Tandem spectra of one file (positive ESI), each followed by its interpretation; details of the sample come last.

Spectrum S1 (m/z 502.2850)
126.0225 (100, C2H8NO3S+), 323.2376 (44, C23H31O+), 281.2269 (23), 341.2488 (19, C23H33O2+), 305.2269 (18, C23H29+), 159.1175 (12, C12H15+), 161.1325 (12, C12H17+), 295.2428 (11, C22H31+), 448.2533 (10, C25H38NO4S+ (loss of 3 H2O)), 299.2382 (10, C21H31O+), 199.1491 (8, C15H19+), 263.1799 (7, C20H23+), 279.2109 (7), 109.1015 (6, C8H13+), 95.0862 (6, C7H11+), 121.1017 (6, C9H13+), 466.2635 (6, C25H40NO5S+ (loss of 2 H2O)), 135.1172 (3), 147.1176 (3), 175.1487 (3)
Annotation: Ion C25H44NO7S+, likely [M+H]+ of C25H43NO7S; structure open. Estimated probability 0.97. RT 979 s.
Possible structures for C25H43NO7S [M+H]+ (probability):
CC(CC(=O)NCCS(=O)(=O)O)C1CCC2C3C(O)C(O)C4CC(O)CCC4(C)C3CCC12C (in silico) 12%
none of these 88%

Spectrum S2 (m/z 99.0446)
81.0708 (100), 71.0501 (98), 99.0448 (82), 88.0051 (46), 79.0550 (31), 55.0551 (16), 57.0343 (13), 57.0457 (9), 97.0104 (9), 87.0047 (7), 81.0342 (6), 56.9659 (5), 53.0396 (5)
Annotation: Ion formula probably C5H7O2+. RT 979 s.

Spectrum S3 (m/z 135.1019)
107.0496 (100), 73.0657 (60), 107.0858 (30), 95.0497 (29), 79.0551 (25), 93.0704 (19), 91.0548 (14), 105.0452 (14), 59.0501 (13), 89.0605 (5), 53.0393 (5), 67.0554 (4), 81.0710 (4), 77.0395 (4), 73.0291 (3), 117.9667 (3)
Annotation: Composition C6H15O3+; not identified further. RT 979 s.

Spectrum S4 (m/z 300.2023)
89.0604 (100, C4H9O2+ from *CCOCCO), 133.0862 (55, C6H13O3+ from *CCOCCOCCO), 283.1764 (22, C12H27O7+ (loss of NH3)), 177.1124 (17), 283.2639 (14), 81.0706 (14, C6H9+), 95.0863 (12, C7H11+), 83.0863 (11, C6H11+), 71.0865 (10, C5H11+), 109.1018 (10, C8H13+), 265.1441 (9), 97.1019 (8, C7H13+), 123.1172 (8, C9H15+), 69.0708 (8, C5H9+), 121.1017 (7, C9H13+), 93.0706 (6, C7H9+), 107.0861 (4, C8H11+), 130.0654 (4), 155.1432 (4), 57.0709 (4), 67.0552 (3), 247.1343 (3), 265.2199 (3), 137.1330 (3)
Annotation: [M+NH4]+ of C12H26O7, probably Hexaethylene glycol, OCCOCCOCCOCCOCCOCCO. Likely class: Organooxygen compounds. Estimated probability 0.88. RT 980 s.
Possible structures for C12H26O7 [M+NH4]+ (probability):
Hexaethylene glycol, OCCOCCOCCOCCOCCOCCO 88%
none of these 12%

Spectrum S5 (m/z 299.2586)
95.0862 (100, C7H11+), 81.0707 (88, C6H9+), 89.0605 (72), 109.1017 (71, C8H13+), 83.0864 (62, C6H11+), 97.1018 (58, C7H13+), 155.1433 (56, C10H19O+), 71.0865 (55, C5H11+), 133.0866 (45), 123.1178 (45, C9H15+), 69.0707 (43, C5H9+), 141.1277 (42, C9H17O+), 57.0709 (42, C4H9+), 133.1017 (32, C10H13+), 245.2267 (30, C18H29+ (loss of 3 H2O)), 93.0708 (30, C7H9+), 85.1019 (30, C6H13+), 121.1016 (29, C9H13+), 111.1176 (29, C8H15+), 67.0550 (27, C5H7+), 107.0860 (25, C8H11+), 123.0808 (24, C8H11O+), 163.1489 (22, C12H19+), 119.0861 (21, C9H11+), 149.1329 (20, C11H17+), 253.2534 (20, C17H33O+ (loss of CH2O2)), 147.1173 (19, C11H15+), 177.1124 (19)
Annotation: Ion C18H35O3+, likely [M+H]+ of C18H34O3; structure open. Estimated probability 0.74. RT 980 s.

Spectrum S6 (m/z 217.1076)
173.0814 (100, C8H13O4+ (loss of C2H4O)), 155.0706 (91, C8H11O3+ (loss of C2H6O2)), 217.1070 (78, precursor), 111.0446 (67, C6H7O2+), 69.0708 (16, C5H9+), 89.0602 (16, C4H9O2+), 129.0553 (14, C6H9O3+ (loss of C4H8O2)), 101.0603 (14, C5H9O2+), 83.0497 (13, C5H7O+), 111.1174 (13, C8H15+), 199.0970 (10, C10H15O4+ (loss of H2O)), 181.1016 (8), 85.0654 (6, C5H9O+), 199.1132 (4), 97.0655 (4), 81.0708 (4)
Annotation: Tentatively Lactone G (AA-DEG), O=C1CCCCC(=O)OCCOCCO1 (C10H16O5, [M+H]+). Estimated probability 0.61. RT 981 s.
Possible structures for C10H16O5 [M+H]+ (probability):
Lactone G (AA-DEG), O=C1CCCCC(=O)OCCOCCO1 61%
none of these 39%

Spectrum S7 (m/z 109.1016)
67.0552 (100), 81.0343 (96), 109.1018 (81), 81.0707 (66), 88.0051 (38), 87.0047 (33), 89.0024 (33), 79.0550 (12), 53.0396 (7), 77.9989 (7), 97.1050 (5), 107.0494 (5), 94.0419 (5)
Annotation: Composition C8H13+; not identified further. RT 981 s.

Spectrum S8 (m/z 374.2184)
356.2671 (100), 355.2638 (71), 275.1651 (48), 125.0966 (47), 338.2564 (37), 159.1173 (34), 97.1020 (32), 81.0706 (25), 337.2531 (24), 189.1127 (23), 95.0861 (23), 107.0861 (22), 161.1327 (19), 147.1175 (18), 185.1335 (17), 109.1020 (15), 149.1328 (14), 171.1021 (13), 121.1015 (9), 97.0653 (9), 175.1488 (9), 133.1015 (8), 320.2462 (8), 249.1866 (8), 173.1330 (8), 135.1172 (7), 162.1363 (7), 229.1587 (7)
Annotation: Fragments with one fitting formula: 173.1330 C13H17+, 161.1327 C12H17+, 159.1173 C12H15+, 149.1328 C11H17+, 147.1175 C11H15+, 135.1172 C10H15+, 133.1015 C10H13+, 125.0966 C8H13O+, 121.1015 C9H13+, 109.1020 C8H13+, 107.0861 C8H11+, 97.1020 C7H13+, 97.0653 C6H9O+, 95.0861 C7H11+, 81.0706 C6H9+. RT 982 s.

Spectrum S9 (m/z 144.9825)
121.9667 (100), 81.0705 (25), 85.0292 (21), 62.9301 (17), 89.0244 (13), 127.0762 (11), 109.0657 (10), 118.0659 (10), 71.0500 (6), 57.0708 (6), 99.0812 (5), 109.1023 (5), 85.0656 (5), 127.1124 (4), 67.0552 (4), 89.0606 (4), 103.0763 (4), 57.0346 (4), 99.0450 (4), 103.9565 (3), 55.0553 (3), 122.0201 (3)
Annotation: Ion formula probably C5H2N2NaS+. The call may need more than this one scan. Some main peaks are unassigned, so the spectrum may be mixed. RT 983 s.

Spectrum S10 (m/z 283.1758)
89.0604 (100, C4H9O2+), 95.0862 (83, C7H11+), 109.1018 (59, C8H13+), 81.0706 (51, C6H9+), 83.0862 (41, C6H11+), 69.0707 (41, C5H9+), 57.0708 (38, C4H9+), 121.1015 (33, C9H13+), 135.1176 (33, C10H15+), 97.1019 (33, C7H13+), 71.0863 (30, C5H11+), 133.0863 (29, C6H13O3+), 93.0706 (22, C7H9+), 107.0861 (22, C8H11+), 67.0550 (22, C5H7+), 97.0654 (21, C6H9O+), 111.1174 (19, C8H15+), 265.2538 (19), 83.0499 (18, C5H7O+), 85.1020 (17, C6H13+), 149.1327 (17, C11H17+), 137.1328 (16, C10H17+), 101.0603 (16, C5H9O2+), 123.1172 (16, C9H15+), 71.0500 (13, C4H7O+), 85.0655 (8, C5H9O+), 55.0552 (8, C4H7+), 123.0809 (8, C8H11O+)
Annotation: Ion C12H27O7+, likely [M+H]+ of C12H26O7; structure open. Estimated probability 0.75. RT 983 s.
Possible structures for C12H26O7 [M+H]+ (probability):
Hexaethylene glycol, OCCOCCOCCOCCOCCOCCO 29%
none of these 71%

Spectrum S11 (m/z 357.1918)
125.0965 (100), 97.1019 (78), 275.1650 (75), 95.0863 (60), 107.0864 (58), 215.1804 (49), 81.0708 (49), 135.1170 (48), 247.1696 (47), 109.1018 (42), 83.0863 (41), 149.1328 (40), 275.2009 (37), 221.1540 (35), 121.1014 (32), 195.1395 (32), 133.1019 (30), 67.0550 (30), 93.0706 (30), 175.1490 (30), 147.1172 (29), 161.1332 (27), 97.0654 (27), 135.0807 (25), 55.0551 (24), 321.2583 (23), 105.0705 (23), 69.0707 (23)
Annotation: Candidate ion formulas, none certain: C18H29O7+, score 0.86; C19H25N4O3+, score 0.09. The first would be C18H28O7 as [M+H]+. Under C18H29O7+: peaks explained: 275.1650 C17H23O3+, 247.1696 C16H23O2+, 221.1540 C14H21O2+, 215.1804 C16H23+, 195.1395 C12H19O2+, 175.1490 C13H19+, 161.1332 C12H17+, 149.1328 C11H17+, 147.1172 C11H15+, 135.1170 C10H15+, 135.0807 C9H11O+, 133.1019 C10H13+, 125.0965 C8H13O+, 121.1014 C9H13+, 109.1018 C8H13+, 107.0864 C8H11+, 105.0705 C8H9+, 97.1019 C7H13+, 97.0654 C6H9O+, 95.0863 C7H11+, 93.0706 C7H9+, 83.0863 C6H11+, 81.0708 C6H9+, 69.0707 C5H9+, 67.0550 C5H7+, 55.0551 C4H7+. Neutral losses: C6H10O5 to 195.1395. RT 984 s.

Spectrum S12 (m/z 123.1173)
81.0706 (100, C6H9+ (loss of C3H6)), 79.0550 (75, C6H7+ (loss of C3H8)), 123.1173 (52, precursor), 95.0498 (49), 67.0551 (43, C5H7+ (loss of C4H8)), 95.0860 (38, C7H11+ (loss of C2H4)), 79.0183 (8), 93.0705 (7, C7H9+ (loss of C2H6)), 55.0551 (6, C4H7+ (loss of C5H8)), 57.0708 (6, C4H9+ (loss of C5H6)), 88.0243 (6), 70.9937 (5), 57.9120 (4), 64.0683 (4)
Annotation: Composition C9H15+; not identified further. A better scan would help confirm this. Estimated probability 0.92. RT 985 s.

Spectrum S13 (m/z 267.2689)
95.0862 (100, C7H11+), 109.1019 (75, C8H13+), 81.0707 (61, C6H9+), 69.0709 (45, C5H9+), 253.0415 (43), 83.0862 (42, C6H11+), 135.1173 (35, C10H15+), 97.1019 (32, C7H13+), 67.0550 (30, C5H7+), 123.1172 (30, C9H15+), 133.1016 (30), 98.9848 (24), 149.1328 (15), 71.0863 (14, C5H11+), 121.1019 (14, C9H13+), 57.0708 (13, C4H9+), 93.0705 (12, C7H9+), 55.0553 (9, C4H7+), 203.1811 (9), 79.0550 (9, C6H7+), 249.1852 (8), 161.1327 (8), 71.0499 (8, C4H7O+), 147.1169 (8), 151.1124 (8), 209.0800 (8), 123.0805 (8), 107.0863 (8, C8H11+)
Annotation: Tentatively the lipid FOH 18:2 (C18H34O, [M+H]+). Estimated probability 0.51. RT 985 s.

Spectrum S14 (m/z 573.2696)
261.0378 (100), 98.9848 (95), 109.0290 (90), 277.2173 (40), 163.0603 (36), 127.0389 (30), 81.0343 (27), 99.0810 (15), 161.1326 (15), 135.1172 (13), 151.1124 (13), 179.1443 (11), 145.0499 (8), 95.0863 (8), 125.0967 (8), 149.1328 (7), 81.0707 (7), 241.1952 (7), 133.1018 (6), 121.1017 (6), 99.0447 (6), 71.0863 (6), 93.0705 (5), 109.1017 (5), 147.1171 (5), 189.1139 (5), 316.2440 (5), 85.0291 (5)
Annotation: Fragments with one fitting formula: 161.1326 C12H17+, 149.1328 C11H17+, 135.1172 C10H15+, 133.1018 C10H13+, 125.0967 C8H13O+, 121.1017 C9H13+, 109.0290 C6H5O2+, 99.0810 C6H11O+, 99.0447 C5H7O2+, 95.0863 C7H11+, 93.0705 C7H9+, 81.0707 C6H9+, 81.0343 C5H5O+, 71.0863 C5H11+. RT 985 s.

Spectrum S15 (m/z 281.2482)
263.1648 (100), 95.0862 (58, C7H11+), 235.1698 (55), 99.0448 (50, C5H7O2+), 81.0707 (45, C6H9+), 109.1017 (40, C8H13+), 57.0709 (26, C4H9+), 71.0864 (24, C5H11+), 121.1016 (22, C9H13+), 167.1437 (22, C11H19O+), 83.0863 (22, C6H11+), 107.0863 (19, C8H11+), 97.1020 (17, C7H13+), 263.0192 (17), 69.0708 (17, C5H9+), 123.1172 (17, C9H15+), 67.0551 (16, C5H7+), 239.2376 (16, C16H31O+ (loss of C2H2O)), 135.1172 (15, C10H15+), 85.1020 (14, C6H13+), 85.0293 (14, C4H5O2+), 115.0396 (13), 205.1954 (13, C15H25+ (loss of C3H8O2)), 133.1018 (13, C10H13+), 93.0710 (12, C7H9+), 147.1169 (12, C11H15+), 123.0807 (8, C8H11O+), 85.0655 (8, C5H9O+)
Annotation: Composition C18H33O2+; not identified further. Estimated probability 1.00. RT 986 s.

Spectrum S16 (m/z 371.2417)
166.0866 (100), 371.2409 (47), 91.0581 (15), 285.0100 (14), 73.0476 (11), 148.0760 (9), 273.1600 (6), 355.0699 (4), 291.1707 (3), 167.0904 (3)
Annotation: Reads as siloxane background ion. A better scan would help confirm this. Estimated probability 0.93. RT 990 s.

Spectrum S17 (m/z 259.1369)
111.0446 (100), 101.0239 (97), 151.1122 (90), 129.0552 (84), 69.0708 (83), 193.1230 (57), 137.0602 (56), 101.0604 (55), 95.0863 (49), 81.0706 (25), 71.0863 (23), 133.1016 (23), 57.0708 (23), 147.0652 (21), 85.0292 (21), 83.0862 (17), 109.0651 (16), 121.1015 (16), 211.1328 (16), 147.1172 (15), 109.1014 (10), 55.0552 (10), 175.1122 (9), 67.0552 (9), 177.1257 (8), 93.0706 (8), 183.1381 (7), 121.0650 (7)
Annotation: Candidate ion formulas, none certain: C13H23O3S+, score 0.80. Under C13H23O3S+: main product ions: 211.1328 C12H19O3+, 193.1230 C12H17O2+, 183.1381 C11H19O2+, 175.1122 C12H15O+, 151.1122 C10H15O+, 147.1172 C11H15+, 137.0602 C8H9O2+, 133.1016 C10H13+, 129.0552 C6H9O3+, 121.1015 C9H13+, 121.0650 C8H9O+, 111.0446 C6H7O2+, 109.1014 C8H13+, 109.0651 C7H9O+, 101.0604 C5H9O2+, 101.0239 C4H5O3+, 95.0863 C7H11+, 93.0706 C7H9+, 85.0292 C4H5O2+, 83.0862 C6H11+, 81.0706 C6H9+, 71.0863 C5H11+, 69.0708 C5H9+, 67.0552 C5H7+, 57.0708 C4H9+, 55.0552 C4H7+. RT 990 s.

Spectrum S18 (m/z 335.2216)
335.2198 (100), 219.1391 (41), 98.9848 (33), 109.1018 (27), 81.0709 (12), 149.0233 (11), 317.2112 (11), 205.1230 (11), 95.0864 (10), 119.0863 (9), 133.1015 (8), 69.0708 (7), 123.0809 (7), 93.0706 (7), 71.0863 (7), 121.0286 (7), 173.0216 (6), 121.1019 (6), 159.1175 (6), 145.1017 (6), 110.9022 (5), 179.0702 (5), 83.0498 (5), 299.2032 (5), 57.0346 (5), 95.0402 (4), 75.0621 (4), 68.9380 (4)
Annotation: Neutral losses: H2O to 317.2112. Fragments with one fitting formula: 159.1175 C12H15+, 145.1017 C11H13+, 133.1015 C10H13+, 121.1019 C9H13+, 119.0863 C9H11+, 109.1018 C8H13+, 95.0864 C7H11+, 93.0706 C7H9+, 83.0498 C5H7O+, 81.0709 C6H9+, 71.0863 C5H11+, 69.0708 C5H9+, 57.0346 C3H5O+. RT 990 s.

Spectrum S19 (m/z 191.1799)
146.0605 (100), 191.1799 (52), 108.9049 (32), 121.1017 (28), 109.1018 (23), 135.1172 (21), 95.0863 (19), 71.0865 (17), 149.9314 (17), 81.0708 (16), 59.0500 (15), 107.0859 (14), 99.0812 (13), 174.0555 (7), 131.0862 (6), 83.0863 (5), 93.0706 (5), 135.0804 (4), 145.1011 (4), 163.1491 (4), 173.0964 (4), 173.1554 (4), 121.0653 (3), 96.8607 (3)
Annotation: Ion formula probably C14H23+. RT 992 s.

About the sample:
Source: Mus musculus
Mass spectrometer: Q-Exactive
Study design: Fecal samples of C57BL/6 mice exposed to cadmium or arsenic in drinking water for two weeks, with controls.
Sample: method: nanoLC Q-Exactive positive DDA; material: feces; time: 2 weeks exposure; strain: C57BL/6; medium: drinking water
Dataset: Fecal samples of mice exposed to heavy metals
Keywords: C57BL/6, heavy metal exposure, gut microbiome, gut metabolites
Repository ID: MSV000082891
